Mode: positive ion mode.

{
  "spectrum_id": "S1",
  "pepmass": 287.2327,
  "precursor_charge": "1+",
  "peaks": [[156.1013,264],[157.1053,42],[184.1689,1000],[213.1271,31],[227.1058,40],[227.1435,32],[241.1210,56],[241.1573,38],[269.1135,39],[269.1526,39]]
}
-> Ion formula probably C15H31N2O3+. Retention time: 4.8 min.
Chance of each structure for C15H30N2O3 [M+H]+: carboxymethyl-dimethyl-[3-(octanoylamino)propyl]azanium, CCCCCCCC(=O)NCCC[N+](C)(C)CC(=O)[O-], p=0.49; not listed, p=0.51
Assigned peaks: 184.1689 C11H22NO+; 156.1013 C8H14NO2+

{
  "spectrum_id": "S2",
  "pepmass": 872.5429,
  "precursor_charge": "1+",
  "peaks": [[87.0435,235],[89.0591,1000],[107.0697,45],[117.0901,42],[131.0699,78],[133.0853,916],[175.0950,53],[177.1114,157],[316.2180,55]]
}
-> [M+NH4]+ of C38H78O20, probably OCCOCCOCCOCCOCCOCCOCCOCCOCCOCCOCCOCCOCCOCCOCCOCCOCCOCCOCCO. Likely class: Organooxygen compounds. Retention time: 4.8 min.
Chance of each structure for C38H78O20 [M+NH4]+: OCCOCCOCCOCCOCCOCCOCCOCCOCCOCCOCCOCCOCCOCCOCCOCCOCCOCCOCCO, p=0.73; not listed, p=0.27
Assigned peaks: 177.1114 C8H17O4+; 175.0950 C8H15O4+; 133.0853 C6H13O3+; 131.0699 C6H11O3+; 117.0901 C6H13O2+; 107.0697 C4H11O3+; 89.0591 C4H9O2+; 87.0435 C4H7O2+

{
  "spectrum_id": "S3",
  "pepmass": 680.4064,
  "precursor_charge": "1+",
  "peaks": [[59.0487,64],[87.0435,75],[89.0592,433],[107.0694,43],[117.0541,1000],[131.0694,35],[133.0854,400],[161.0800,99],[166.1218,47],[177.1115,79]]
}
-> Tentatively COC(=O)COCCOCCOCCOCCOCCOCCOCCOCCOCCOCCOCCOCCOCCO (C29H58O16, [M+NH4]+). Retention time: 4.9 min.
Chance of each structure for C29H58O16 [M+NH4]+: COC(=O)COCCOCCOCCOCCOCCOCCOCCOCCOCCOCCOCCOCCOCCO, p=0.68; O=C(O)CCOCCOCCOCCOCCOCCOCCOCCOCCOCCOCCOCCOCCOCCO, p=0.03; not listed, p=0.29
Assigned peaks: 177.1115 C8H17O4+; 166.1218 C10H16NO+; 161.0800 C7H13O4+; 133.0854 C6H13O3+; 117.0541 C5H9O3+; 107.0694 C4H11O3+; 89.0592 C4H9O2+; 87.0435 C4H7O2+; 59.0487 C3H7O+

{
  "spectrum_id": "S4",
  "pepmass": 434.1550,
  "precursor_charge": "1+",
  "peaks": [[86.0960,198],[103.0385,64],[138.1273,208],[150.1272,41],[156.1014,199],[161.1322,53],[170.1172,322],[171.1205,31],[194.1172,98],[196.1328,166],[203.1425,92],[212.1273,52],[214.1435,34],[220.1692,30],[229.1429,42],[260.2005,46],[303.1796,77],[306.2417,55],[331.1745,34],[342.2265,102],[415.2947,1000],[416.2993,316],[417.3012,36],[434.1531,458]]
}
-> Fragments with one fitting formula: 170.1172 C9H16NO2+, 161.1322 C12H17+, 156.1014 C8H14NO2+, 138.1273 C9H16N+, 103.0385 C4H7O3+, 86.0960 C5H12N+. Commonly read as 86.0960 (leucine or isoleucine immonium), though other structures fit. No formula scored well. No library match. Retention time: 4.9 min.

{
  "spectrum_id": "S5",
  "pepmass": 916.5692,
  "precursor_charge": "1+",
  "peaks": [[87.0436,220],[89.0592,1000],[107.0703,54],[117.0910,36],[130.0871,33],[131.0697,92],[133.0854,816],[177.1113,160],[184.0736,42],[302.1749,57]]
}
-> [M+NH4]+ of C40H82O21, probably OCCOCCOCCOCCOCCOCCOCCOCCOCCOCCOCCOCCOCCOCCOCCOCCOCCOCCOCCOCCO. Retention time: 5.0 min.
Chance of each structure for C40H82O21 [M+NH4]+: OCCOCCOCCOCCOCCOCCOCCOCCOCCOCCOCCOCCOCCOCCOCCOCCOCCOCCOCCOCCO, p=0.76; not listed, p=0.24
Assigned peaks: 177.1113 C8H17O4+; 133.0854 C6H13O3+; 131.0697 C6H11O3+; 107.0703 C4H11O3+; 89.0592 C4H9O2+; 87.0436 C4H7O2+

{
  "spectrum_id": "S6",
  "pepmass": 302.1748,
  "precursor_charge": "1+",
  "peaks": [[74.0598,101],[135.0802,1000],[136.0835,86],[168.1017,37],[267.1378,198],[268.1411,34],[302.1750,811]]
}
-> Tentatively 4-[2-[4-(3-amino-2-hydroxypropoxy)phenyl]propan-2-yl]phenol, CC(C)(c1ccc(O)cc1)c1ccc(OCC(O)CN)cc1 (C18H23NO3, [M+H]+). Likely class: Benzene and substituted derivatives. Retention time: 5.0 min.
Chance of each structure: 4-[2-[4-(3-amino-2-hydroxypropoxy)phenyl]propan-2-yl]phenol, CC(C)(c1ccc(O)cc1)c1ccc(OCC(O)CN)cc1 as [M+H]+, p=0.60; 4-[2-[4-(oxiran-2-ylmethoxy)phenyl]propan-2-yl]phenol, CC(C)(c1ccc(O)cc1)c1ccc(OCC2CO2)cc1 as [M+NH4]+, p=0.03; not listed, p=0.37
Assigned peaks: 302.1750 C18H24NO3+ (precursor); 267.1378 C18H19O2+; 135.0802 C9H11O+; 74.0598 C3H8NO+

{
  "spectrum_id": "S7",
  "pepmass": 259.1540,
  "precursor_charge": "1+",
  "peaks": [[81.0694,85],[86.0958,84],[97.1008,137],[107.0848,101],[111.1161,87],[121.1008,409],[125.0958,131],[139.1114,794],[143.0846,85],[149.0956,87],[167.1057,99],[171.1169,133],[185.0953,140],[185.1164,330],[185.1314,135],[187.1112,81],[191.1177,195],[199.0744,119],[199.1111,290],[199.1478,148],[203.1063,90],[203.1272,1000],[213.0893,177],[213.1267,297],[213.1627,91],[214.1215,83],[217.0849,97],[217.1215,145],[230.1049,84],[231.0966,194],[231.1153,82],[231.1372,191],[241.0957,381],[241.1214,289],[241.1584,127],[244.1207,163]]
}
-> Ion formula probably C13H23O5+. Retention time: 5.0 min.

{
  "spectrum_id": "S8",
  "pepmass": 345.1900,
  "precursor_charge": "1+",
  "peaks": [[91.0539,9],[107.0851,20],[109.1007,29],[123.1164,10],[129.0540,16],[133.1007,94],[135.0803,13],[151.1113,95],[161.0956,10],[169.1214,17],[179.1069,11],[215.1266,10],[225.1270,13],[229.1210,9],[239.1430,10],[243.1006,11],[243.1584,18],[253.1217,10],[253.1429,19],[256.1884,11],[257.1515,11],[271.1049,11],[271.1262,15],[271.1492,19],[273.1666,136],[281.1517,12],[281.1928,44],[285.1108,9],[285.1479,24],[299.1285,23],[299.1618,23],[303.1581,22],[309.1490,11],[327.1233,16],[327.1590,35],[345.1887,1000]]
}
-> Fragments with one fitting formula: 169.1214 C10H17O2+, 151.1113 C10H15O+, 135.0803 C9H11O+, 133.1007 C10H13+, 129.0540 C6H9O3+, 123.1164 C9H15+, 109.1007 C8H13+, 107.0851 C8H11+, 91.0539 C7H7+. No formula scored well. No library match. Retention time: 5.1 min.

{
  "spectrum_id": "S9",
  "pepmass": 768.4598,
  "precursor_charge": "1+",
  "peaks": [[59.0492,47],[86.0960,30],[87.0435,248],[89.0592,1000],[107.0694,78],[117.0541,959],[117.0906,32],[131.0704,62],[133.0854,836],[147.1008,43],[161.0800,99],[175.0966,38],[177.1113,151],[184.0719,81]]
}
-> Tentatively COC(=O)COCCOCCOCCOCCOCCOCCOCCOCCOCCOCCOCCOCCOCCOCCOCCO (C33H66O18, [M+NH4]+). Likely class: Carboxylic acids and derivatives. Retention time: 5.1 min.
Chance of each structure for C33H66O18 [M+NH4]+: COC(=O)COCCOCCOCCOCCOCCOCCOCCOCCOCCOCCOCCOCCOCCOCCOCCO, p=0.51; O=C(O)CCOCCOCCOCCOCCOCCOCCOCCOCCOCCOCCOCCOCCOCCOCCOCCO, p=0.09; not listed, p=0.40
Assigned peaks: 177.1113 C8H17O4+; 161.0800 C7H13O4+; 147.1008 C7H15O3+; 133.0854 C6H13O3+; 131.0704 C6H11O3+; 117.0541 C5H9O3+; 107.0694 C4H11O3+; 89.0592 C4H9O2+; 87.0435 C4H7O2+; 59.0492 C3H7O+

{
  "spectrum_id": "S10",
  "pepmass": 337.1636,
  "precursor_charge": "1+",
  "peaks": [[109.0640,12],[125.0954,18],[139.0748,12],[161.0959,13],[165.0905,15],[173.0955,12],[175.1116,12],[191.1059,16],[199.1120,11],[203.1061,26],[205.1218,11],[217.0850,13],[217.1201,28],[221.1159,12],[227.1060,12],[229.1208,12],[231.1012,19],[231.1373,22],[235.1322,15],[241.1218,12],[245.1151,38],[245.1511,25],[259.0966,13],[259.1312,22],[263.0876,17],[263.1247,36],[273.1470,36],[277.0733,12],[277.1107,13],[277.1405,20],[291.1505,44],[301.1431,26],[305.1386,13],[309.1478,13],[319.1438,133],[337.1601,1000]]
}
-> Losses from the precursor: C2H4O2 to 277.1405, CH2O2 + H2O to 273.1470, C6H10O4 to 191.1059. Fragments with one fitting formula: 165.0905 C10H13O2+, 139.0748 C8H11O2+, 125.0954 C8H13O+, 109.0640 C7H9O+. No formula scored well. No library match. Retention time: 5.1 min.

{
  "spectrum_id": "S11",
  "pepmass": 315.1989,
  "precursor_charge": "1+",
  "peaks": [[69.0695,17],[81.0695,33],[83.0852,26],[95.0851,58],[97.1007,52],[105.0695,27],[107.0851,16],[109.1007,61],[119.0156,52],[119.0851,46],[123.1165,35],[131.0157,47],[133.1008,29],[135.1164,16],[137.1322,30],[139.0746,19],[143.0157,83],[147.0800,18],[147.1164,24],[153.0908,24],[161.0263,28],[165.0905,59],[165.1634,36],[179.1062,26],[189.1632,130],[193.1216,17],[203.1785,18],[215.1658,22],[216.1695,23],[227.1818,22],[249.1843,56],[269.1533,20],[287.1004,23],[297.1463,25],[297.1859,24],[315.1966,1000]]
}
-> Tentative formulas, best first: C17H31O3S+ (96% of fragment height). If C17H31O3S+: fragment formulas: 249.1843 C16H25O2+, 227.1818 C14H27S+, 203.1785 C15H23+, 193.1216 C12H17O2+, 189.1632 C14H21+, 179.1062 C11H15O2+, 165.1634 C12H21+, 165.0905 C10H13O2+, 161.0263 C6H9O3S+, 153.0908 C9H13O2+, 147.1164 C11H15+, 147.0800 C10H11O+, 143.0157 C6H7O2S+, 139.0746 C8H11O2+, 137.1322 C10H17+, 135.1164 C10H15+, 133.1008 C10H13+, 131.0157 C5H7O2S+, 123.1165 C9H15+, 119.0851 C9H11+, 119.0156 C4H7O2S+, 109.1007 C8H13+, 107.0851 C8H11+, 105.0695 C8H9+, 97.1007 C7H13+, 95.0851 C7H11+, 83.0852 C6H11+, 81.0695 C6H9+, 69.0695 C5H9+. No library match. Retention time: 5.1 min.

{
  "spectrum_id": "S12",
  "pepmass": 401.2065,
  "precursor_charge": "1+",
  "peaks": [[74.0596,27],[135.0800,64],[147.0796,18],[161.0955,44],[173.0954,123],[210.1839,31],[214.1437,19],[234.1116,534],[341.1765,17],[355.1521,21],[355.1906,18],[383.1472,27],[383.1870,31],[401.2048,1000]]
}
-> Likely formula C22H28N2O5 ([M+H]+, ion C22H29N2O5+). A better scan would help confirm this. Retention time: 5.2 min.
Chance of each structure for C22H28N2O5 [M+H]+: CC(Cc1ccc(OCC2CNC(=O)O2)cc1)NCC(O)COc1ccccc1 (in silico), p=0.16; not listed, p=0.84
Assigned peaks: 401.2048 C22H29N2O5+ (precursor); 234.1116 C13H16NO3+; 210.1839 C13H24NO+; 173.0954 C12H13O+; 161.0955 C11H13O+; 135.0800 C9H11O+; 74.0596 C3H8NO+

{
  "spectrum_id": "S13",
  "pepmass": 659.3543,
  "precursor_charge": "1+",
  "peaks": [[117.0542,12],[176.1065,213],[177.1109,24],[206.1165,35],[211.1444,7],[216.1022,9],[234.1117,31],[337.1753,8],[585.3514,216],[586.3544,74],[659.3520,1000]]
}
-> Losses from the precursor: C2H2O3 to 585.3514. Fragments with one fitting formula: 117.0542 C5H9O3+. No formula scored well. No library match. Retention time: 5.3 min.

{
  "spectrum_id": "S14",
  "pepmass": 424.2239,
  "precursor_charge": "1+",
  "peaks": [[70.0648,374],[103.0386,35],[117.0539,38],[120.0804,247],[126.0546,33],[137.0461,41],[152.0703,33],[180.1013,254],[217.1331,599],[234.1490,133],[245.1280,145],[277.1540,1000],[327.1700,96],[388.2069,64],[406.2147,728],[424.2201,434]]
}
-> Ion formula probably C23H35ClNO4+. A better scan would help confirm this. Retention time: 5.3 min.

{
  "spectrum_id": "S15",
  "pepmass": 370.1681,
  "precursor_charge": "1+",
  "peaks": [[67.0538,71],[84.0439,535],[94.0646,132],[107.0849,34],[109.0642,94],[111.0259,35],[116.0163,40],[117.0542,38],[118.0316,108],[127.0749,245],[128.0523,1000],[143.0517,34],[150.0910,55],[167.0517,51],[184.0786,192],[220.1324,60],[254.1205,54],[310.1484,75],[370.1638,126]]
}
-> Likely formula C18H27NO5S ([M+H]+, ion C18H28NO5S+). Retention time: 5.3 min.
Assigned peaks: 370.1638 C18H28NO5S+ (precursor); 254.1205 C13H20NO2S+; 220.1324 C13H18NO2+; 184.0786 C9H14NOS+; 167.0517 C9H11OS+; 150.0910 C9H12NO+; 128.0523 C6H10NS+; 127.0749 C7H11O2+; 118.0316 C4H8NOS+; 116.0163 C4H6NOS+; 109.0642 C7H9O+; 94.0646 C6H8N+; 84.0439 C4H6NO+; 67.0538 C5H7+

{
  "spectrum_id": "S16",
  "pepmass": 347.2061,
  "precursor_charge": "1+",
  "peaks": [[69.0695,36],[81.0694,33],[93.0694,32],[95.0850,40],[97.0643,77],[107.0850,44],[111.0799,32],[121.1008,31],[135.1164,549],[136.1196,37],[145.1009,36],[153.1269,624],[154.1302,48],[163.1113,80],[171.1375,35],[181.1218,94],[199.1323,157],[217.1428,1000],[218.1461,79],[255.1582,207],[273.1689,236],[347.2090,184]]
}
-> Likely formula C17H30O7 ([M+H]+, ion C17H31O7+). Retention time: 5.3 min.
Assigned peaks: 347.2090 C17H31O7+ (precursor); 273.1689 C14H25O5+; 255.1582 C14H23O4+; 217.1428 C11H21O4+; 199.1323 C11H19O3+; 181.1218 C11H17O2+; 163.1113 C11H15O+; 153.1269 C10H17O+; 135.1164 C10H15+; 107.0850 C8H11+; 97.0643 C6H9O+; 95.0850 C7H11+

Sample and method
Source given for the study: environmental samples
MS platform: LTQ Orbitrap Elite
Extract: PPL solid-phase extraction
Latitude and longitude as deposited: 32.58 N, 117.13 W
Method: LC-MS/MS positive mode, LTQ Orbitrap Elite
Material: seawater or river water
Site: Imperial Beach
Setting: surf zone
Dataset: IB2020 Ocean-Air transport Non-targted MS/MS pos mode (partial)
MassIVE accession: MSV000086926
